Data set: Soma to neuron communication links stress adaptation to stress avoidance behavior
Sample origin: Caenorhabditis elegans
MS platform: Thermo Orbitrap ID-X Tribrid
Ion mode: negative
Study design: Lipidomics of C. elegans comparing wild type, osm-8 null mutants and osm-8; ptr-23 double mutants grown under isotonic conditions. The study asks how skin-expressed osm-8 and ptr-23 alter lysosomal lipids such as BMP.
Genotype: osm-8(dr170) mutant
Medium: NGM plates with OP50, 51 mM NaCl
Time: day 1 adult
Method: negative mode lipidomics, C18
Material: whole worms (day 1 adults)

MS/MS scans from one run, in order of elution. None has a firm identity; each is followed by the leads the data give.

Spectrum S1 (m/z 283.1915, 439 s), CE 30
57.035 [38] C3H5O-; 83.050 [55] C5H7O-; 99.045 [43] C5H7O2-; 162.955 [39]; 239.162 [46]; 283.195 [100] C16H27O4- (precursor)
Call: Tentative composition C16H27O4-. Estimated probability 0.88. The spectrum may be mixed.

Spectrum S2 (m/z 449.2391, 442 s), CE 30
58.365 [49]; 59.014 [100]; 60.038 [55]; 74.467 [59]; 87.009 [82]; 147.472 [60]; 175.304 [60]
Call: Ion formula C21H37O10-; adduct and structure open. Another ion of the same compound would help confirm this. Some main peaks are unassigned, so the spectrum may be mixed. The spectrum may be mixed.

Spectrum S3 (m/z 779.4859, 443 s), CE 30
87.443 [22]; 267.234 [60]; 301.217 [100] C20H29O2-; 779.487 [44] C43H72O10P- (precursor)
Call: Tentative composition C43H72O10P-.

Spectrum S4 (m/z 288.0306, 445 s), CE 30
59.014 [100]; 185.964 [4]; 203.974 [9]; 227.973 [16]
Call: Tentative formulas, best first: C11H12Cl2N3O2- (score 0.18, explains 87%). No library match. The spectrum may be mixed.

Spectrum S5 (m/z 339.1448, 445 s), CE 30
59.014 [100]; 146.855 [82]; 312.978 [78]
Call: Tentative composition C17H23O7-. The spectrum may be mixed.

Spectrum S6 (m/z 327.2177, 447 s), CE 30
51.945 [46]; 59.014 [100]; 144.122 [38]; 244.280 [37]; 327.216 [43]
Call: Tentative composition C18H31O5-. This scan alone may not settle the call. The spectrum may be mixed.

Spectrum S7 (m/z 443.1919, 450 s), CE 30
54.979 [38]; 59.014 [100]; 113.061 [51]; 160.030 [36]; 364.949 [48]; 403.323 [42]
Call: Tentative composition C21H31O10-. Some main peaks are unassigned, so the spectrum may be mixed. The spectrum may be mixed.

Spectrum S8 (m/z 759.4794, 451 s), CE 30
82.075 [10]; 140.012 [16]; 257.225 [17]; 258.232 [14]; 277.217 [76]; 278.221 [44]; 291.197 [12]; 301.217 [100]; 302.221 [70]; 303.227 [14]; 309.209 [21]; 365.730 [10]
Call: [M-H]- of PE 38:8, C43H70NO8P. What was isolated is the M+1 isotope of that ion. Estimated probability 0.92.

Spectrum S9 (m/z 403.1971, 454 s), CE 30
57.035 [43] C3H5O-; 59.014 [100] C2H3O2-; 65.042 [23]; 90.962 [23]; 114.939 [25]; 123.081 [22] C8H11O-; 403.193 [28] C19H31O9- (precursor)
Call: Tentative composition C19H31O9-. Estimated probability 0.80.

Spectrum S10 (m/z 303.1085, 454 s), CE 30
59.014 [100] C2H3O2-; 87.008 [41] C3H3O3-; 99.958 [16]; 303.107 [19] C13H19O8- (precursor)
Call: Tentative composition C13H19O8-. Estimated probability 0.73. The spectrum may be mixed.

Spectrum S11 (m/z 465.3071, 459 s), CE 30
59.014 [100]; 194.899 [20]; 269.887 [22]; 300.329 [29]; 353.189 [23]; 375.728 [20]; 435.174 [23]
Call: Tentative formulas, best first: C23H45O9- (score 0.15, explains 26%). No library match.

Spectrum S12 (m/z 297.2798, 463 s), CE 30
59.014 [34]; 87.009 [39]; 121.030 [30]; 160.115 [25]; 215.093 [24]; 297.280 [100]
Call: Tentative composition C19H37O2-. This scan alone may not settle the call. The spectrum may be mixed.

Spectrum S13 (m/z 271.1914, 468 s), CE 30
59.014 [51] C2H3O2-; 77.071 [34]; 87.008 [37] C3H3O3-; 102.981 [27]; 113.025 [27] C5H5O3-; 183.103 [28] C10H15O3- loss of C5H12O; 271.192 [100] C15H27O4- (precursor)
Call: Tentative composition C15H27O4-. Estimated probability 0.65. The spectrum may be mixed.

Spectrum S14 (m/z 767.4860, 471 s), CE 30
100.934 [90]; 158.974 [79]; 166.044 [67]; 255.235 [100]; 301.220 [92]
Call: Tentative composition C42H72O10P-.

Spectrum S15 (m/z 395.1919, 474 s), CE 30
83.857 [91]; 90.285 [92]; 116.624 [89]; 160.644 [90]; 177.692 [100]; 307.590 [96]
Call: Tentative composition C17H31O10-. Another ion of the same compound would help confirm this. Some main peaks are unassigned, so the spectrum may be mixed. The spectrum may be mixed.

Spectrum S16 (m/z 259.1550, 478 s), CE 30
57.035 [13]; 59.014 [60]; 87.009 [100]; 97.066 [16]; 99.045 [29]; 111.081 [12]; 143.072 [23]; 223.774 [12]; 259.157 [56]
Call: Tentative formulas, best first: C13H23O5- (score 0.96, explains 92%). The first would be C13H24O5 as [M-H]-. If C13H23O5-: peaks explained: 143.072 C7H11O3-, 111.081 C7H11O-, 99.045 C5H7O2-, 97.066 C6H9O-, 87.009 C3H3O3-, 59.014 C2H3O2-, 57.035 C3H5O-. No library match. The spectrum may be mixed.
